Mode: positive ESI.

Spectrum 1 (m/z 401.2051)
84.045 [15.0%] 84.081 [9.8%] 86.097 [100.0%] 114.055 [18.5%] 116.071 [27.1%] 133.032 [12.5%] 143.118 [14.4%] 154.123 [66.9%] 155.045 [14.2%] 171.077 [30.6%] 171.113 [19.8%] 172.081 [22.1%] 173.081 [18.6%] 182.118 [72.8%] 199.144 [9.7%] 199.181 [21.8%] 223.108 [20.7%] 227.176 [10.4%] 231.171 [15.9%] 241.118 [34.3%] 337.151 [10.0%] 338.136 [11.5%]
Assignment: Low-mass fragments fit 171.113 C8H15N2O2+, 171.077 C7H11N2O3+, 155.045 C6H7N2O3+, 154.123 C9H16NO+, 143.118 C7H15N2O+, 116.071 C5H10NO2+, 114.055 C5H8NO2+, 86.097 C5H12N+, 84.081 C5H10N+, 84.045 C4H6NO+. Retention time: 131 s.

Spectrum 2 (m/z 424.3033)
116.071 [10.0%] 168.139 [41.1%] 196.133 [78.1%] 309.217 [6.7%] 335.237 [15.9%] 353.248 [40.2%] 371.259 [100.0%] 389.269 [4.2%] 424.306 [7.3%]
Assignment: Low-mass fragments fit 168.139 C10H18NO+, 116.071 C5H10NO2+. Retention time: 213 s.

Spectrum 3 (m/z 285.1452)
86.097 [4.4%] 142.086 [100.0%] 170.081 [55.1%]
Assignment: Tentative composition C13H21N2O5+. Estimated probability 0.65. Retention time: 120 s.
Fragment ions: 170.081 C8H12NO3+; 142.086 C7H12NO2+; 86.097 C5H12N+

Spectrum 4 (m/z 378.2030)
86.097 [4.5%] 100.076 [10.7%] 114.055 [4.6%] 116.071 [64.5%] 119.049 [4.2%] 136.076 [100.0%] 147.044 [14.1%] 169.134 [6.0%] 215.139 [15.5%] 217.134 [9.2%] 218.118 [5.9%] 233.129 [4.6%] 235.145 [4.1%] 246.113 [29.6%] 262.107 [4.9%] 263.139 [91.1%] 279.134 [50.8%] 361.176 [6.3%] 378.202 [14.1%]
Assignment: [M+H]+ of C19H27N3O5; a weak lead is Val-Tyr-Pro, CC(C)C(N)C(=O)NC(Cc1ccc(O)cc1)C(=O)N1CCCC1C(=O)O or something close to it. Class: Carboxylic acids and derivatives. Estimated probability 0.52. Retention time: 124 s.
Fragment ions: 378.202 C19H28N3O5+ precursor; 361.176 C19H25N2O5+ (loss of NH3); 279.134 C14H19N2O4+ (loss of C5H9NO); 263.139 C14H19N2O3+; 262.107 C14H16NO4+; 246.113 C14H16NO3+; 235.145 C13H19N2O2+; 233.129 C13H17N2O2+; 218.118 C13H16NO2+; 217.134 C13H17N2O+; 215.139 C10H19N2O3+; 169.134 C9H17N2O+; 147.044 C9H7O2+; 136.076 C8H10NO+; 119.049 C8H7O+; 116.071 C5H10NO2+; 114.055 C5H8NO2+; 100.076 C5H10NO+; 86.097 C5H12N+
Ranked candidates for C19H27N3O5 [M+H]+: Val-Tyr-Pro, CC(C)C(N)C(=O)NC(Cc1ccc(O)cc1)C(=O)N1CCCC1C(=O)O 0.13; NCCCCC(=O)NC(Cc1ccc(O)cc1)C(=O)N1CCCC1C(=O)O (in silico) 0.11; Tyr-Val-Pro, CC(C)C(NC(=O)C(N)Cc1ccc(O)cc1)C(=O)N1CCCC1C(=O)O 0.07; none of these 0.69

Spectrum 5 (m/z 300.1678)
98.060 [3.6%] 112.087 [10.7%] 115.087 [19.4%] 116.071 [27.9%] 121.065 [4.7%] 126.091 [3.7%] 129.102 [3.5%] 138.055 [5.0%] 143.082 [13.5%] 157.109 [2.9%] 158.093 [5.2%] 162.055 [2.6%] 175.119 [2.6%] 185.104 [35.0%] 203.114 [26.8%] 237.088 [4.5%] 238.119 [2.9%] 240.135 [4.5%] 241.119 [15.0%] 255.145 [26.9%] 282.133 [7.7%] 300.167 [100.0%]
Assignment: C12H22N5O4+; most likely C12H21N5O4 as [M+H]+. No structure assigned. This scan alone may not settle the call. Estimated probability 0.87. Retention time: 45 s.
Fragment ions: 300.167 C12H22N5O4+ precursor; 282.133 C12H18N4O4+•; 255.145 C11H19N4O3+ (loss of CH3NO); 241.119 C11H17N2O4+ (loss of CH5N3); 240.135 C11H18N3O3+ (loss of CH4N2O); 238.119 C11H16N3O3+ (loss of CH6N2O); 203.114 C7H15N4O3+ (loss of C5H7NO); 185.104 C7H13N4O2+; 175.119 C6H15N4O2+; 162.055 C9H8NO2+; 158.093 C6H12N3O2+; 157.109 C6H13N4O+; 143.082 C6H11N2O2+; 138.055 C7H8NO2+; 129.102 C6H13N2O+; 126.091 C7H12NO+; 121.065 C8H9O+; 116.071 C5H10NO2+; 115.087 C5H11N2O+; 112.087 C5H10N3+; 98.060 C5H8NO+
Ranked candidates for C12H21N5O4 [M+H]+: N=C(N)NCCCC(NC=O)C(=O)N1CCCC1C(=O)O (in silico) 0.12; none of these 0.88

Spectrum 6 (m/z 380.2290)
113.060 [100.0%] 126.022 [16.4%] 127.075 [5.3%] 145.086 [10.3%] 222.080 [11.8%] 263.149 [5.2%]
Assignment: Low-mass fragments fit 145.086 C7H13O3+, 127.075 C7H11O2+, 113.060 C6H9O2+. Candidate ion formulas, none certain: C17H34NO8+ (score 0.24, explains 68%). Retention time: 214 s.

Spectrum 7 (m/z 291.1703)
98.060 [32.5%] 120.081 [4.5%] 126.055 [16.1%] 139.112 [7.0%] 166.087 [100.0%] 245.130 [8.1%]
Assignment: C16H23N2O3+; most likely C16H22N2O3 as [M+H]+. No structure assigned. Estimated probability 0.80. Retention time: 146 s.
Fragment ions: 245.130 C14H17N2O2+ (loss of C2H6O); 166.087 C9H12NO2+; 139.112 C9H15O+; 126.055 C6H8NO2+; 120.081 C8H10N+; 98.060 C5H8NO+

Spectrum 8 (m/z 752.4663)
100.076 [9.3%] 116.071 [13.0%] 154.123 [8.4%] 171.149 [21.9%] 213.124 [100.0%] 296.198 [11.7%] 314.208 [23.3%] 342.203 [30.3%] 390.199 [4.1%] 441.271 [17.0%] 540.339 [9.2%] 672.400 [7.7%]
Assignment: Low-mass fragments fit 171.149 C9H19N2O+, 154.123 C9H16NO+, 116.071 C5H10NO2+, 100.076 C5H10NO+. Retention time: 141 s.

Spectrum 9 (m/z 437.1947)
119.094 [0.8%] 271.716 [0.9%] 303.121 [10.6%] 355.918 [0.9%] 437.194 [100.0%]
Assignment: C24H30NaO6+; most likely C24H30O6 as [M+Na]+. No structure assigned. This scan alone may not settle the call. Estimated probability 0.91. Retention time: 302 s.
Fragment ions: 437.194 C24H30NaO6+ precursor; 303.121 C15H20NaO5+
Ranked candidates for C24H30O6 [M+Na]+: Dimethyldibenzylidene sorbitol, Cc1ccc(C2OC3COC(c4ccc(C)c(C)c4)OC3C(C(O)CO)O2)cc1C 0.21; CCc1ccc(C2OC3COC(c4ccc(CC)cc4)OC3C(C(O)CO)O2)cc1 0.05; Cc1ccc(C2OC3COC(c4ccc(C)cc4C)OC3C(C(O)CO)O2)c(C)c1 0.04; Cc1ccc(C2OCC(C3OC(c4ccc(C)c(C)c4)OC3C(O)CO)O2)cc1C 0.04; none of these 0.66

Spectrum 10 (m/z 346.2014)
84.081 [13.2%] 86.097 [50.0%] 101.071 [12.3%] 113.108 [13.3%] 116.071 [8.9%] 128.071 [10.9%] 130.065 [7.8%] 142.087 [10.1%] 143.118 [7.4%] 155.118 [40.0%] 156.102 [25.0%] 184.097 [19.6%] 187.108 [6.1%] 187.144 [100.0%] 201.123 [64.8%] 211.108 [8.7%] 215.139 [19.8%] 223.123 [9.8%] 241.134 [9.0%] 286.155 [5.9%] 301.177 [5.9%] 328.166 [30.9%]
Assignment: Low-mass fragments fit 156.102 C8H14NO2+, 155.118 C8H15N2O+, 143.118 C7H15N2O+, 142.087 C7H12NO2+, 130.065 C9H8N+, 128.071 C6H10NO2+, 116.071 C5H10NO2+, 113.108 C6H13N2+, 101.071 C4H9N2O+, 86.097 C5H12N+, 84.081 C5H10N+. Retention time: 128 s.

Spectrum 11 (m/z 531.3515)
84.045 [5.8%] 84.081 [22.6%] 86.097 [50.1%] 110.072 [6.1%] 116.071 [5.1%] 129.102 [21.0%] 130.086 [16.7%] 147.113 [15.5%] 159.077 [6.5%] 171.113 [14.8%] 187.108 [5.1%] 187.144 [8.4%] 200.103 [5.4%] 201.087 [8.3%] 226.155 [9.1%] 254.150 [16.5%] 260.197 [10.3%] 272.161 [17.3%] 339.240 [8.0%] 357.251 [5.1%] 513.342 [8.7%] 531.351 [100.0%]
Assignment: Losses from the precursor: H2O to 513.342. Low-mass fragments fit 171.113 C8H15N2O2+, 159.077 C6H11N2O3+, 147.113 C6H15N2O2+, 130.086 C6H12NO2+, 129.102 C6H13N2O+, 116.071 C5H10NO2+, 110.072 C5H8N3+, 86.097 C5H12N+, 84.081 C5H10N+, 84.045 C4H6NO+. Candidate ion formulas, none certain: C24H47N6O7+ (score 0.15, explains 96%). Retention time: 120 s.

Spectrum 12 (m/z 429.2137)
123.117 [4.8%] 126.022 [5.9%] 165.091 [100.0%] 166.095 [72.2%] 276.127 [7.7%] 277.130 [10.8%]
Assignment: Candidate ion formulas, none certain: C22H29N4O5+ (score 0.75, explains 84%). The first would be C22H28N4O5 as [M+H]+. If C22H29N4O5+: main product ions: 277.130 C13H17N4O3+, 165.091 C10H13O2+, 123.117 C9H15+. Retention time: 205 s.

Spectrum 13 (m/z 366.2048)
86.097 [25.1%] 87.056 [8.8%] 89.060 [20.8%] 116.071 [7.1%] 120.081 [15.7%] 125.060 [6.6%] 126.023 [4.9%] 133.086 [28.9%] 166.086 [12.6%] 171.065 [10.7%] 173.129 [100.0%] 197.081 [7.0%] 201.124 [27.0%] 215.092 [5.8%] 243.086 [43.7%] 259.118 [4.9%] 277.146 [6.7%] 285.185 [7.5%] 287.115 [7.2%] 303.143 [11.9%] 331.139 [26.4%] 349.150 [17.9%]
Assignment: Low-mass fragments fit 173.129 C8H17N2O2+, 133.086 C6H13O3+, 125.060 C7H9O2+, 120.081 C8H10N+, 116.071 C5H10NO2+, 89.060 C4H9O2+, 87.056 C3H7N2O+, 86.097 C5H12N+. Retention time: 139 s.

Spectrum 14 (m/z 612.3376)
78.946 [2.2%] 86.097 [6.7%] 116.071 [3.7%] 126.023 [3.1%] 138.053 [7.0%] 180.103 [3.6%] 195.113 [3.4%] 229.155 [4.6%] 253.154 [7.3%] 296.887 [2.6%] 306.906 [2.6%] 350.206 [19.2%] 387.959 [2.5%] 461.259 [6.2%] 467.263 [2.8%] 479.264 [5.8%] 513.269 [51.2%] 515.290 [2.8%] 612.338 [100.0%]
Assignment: Tentative composition C30H47N5NaO7+. Estimated probability 0.65. Retention time: 140 s.
Fragment ions: 612.338 C30H47N5NaO7+ precursor; 513.269 C25H38N4NaO6+ (loss of C5H9NO); 479.264 C25H36N4NaO4+; 467.263 C24H36N4NaO4+; 350.206 C16H29N3NaO4+; 253.154 C11H19N5O2+•; 229.155 C11H21N2O3+; 195.113 C10H15N2O2+; 180.103 C10H14NO2+; 138.053 C5H9NNaO2+; 116.071 C5H10NO2+; 86.097 C5H12N+

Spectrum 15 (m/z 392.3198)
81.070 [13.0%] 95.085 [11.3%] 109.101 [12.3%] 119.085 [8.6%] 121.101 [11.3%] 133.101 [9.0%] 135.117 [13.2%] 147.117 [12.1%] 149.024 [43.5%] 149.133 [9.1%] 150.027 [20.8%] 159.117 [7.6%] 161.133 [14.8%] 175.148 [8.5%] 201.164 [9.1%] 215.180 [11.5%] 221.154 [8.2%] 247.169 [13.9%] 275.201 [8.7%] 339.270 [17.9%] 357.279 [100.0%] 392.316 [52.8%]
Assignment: Low-mass fragments fit 161.133 C12H17+, 159.117 C12H15+, 149.133 C11H17+, 147.117 C11H15+, 135.117 C10H15+, 133.101 C10H13+, 121.101 C9H13+, 119.085 C9H11+, 109.101 C8H13+, 95.085 C7H11+, 81.070 C6H9+. Retention time: 196 s.

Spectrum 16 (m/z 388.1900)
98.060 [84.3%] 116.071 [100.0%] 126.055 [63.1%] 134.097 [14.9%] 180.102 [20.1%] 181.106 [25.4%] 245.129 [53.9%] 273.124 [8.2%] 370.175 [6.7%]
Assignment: Candidate ion formulas, none certain: C17H30N3O5S+ (score 0.76, explains 93%). The first would be C17H29N3O5S as [M+H]+. If C17H30N3O5S+: fragment formulas: 273.124 C15H17N2O3+, 245.129 C14H17N2O2+, 181.106 C11H17S+, 180.102 C10H14NO2+, 134.097 C9H12N+, 126.055 C6H8NO2+, 116.071 C5H10NO2+, 98.060 C5H8NO+. Retention time: 153 s.

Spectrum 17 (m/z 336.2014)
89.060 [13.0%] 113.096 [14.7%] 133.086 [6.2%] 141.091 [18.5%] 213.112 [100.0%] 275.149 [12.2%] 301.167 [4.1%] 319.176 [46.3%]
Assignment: Losses from the precursor: NH3 to 319.176. Candidate ion formulas, none certain: C15H30NO7+ (score 0.68, explains 67%). The first would be C15H26O7 as [M+NH4]+. If C15H30NO7+: peaks explained: 319.176 C15H27O7+, 275.149 C13H23O6+, 141.091 C8H13O2+, 133.086 C6H13O3+, 113.096 C7H13O+, 89.060 C4H9O2+. Retention time: 174 s.

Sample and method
Species: Mus musculus
Instrument: Q Exactive
Material: feces
Dataset: IHCair BSH mouse fecal QE
Tags: mouse, fecal, hypoxia, bile salt hydrolase, bile
MassIVE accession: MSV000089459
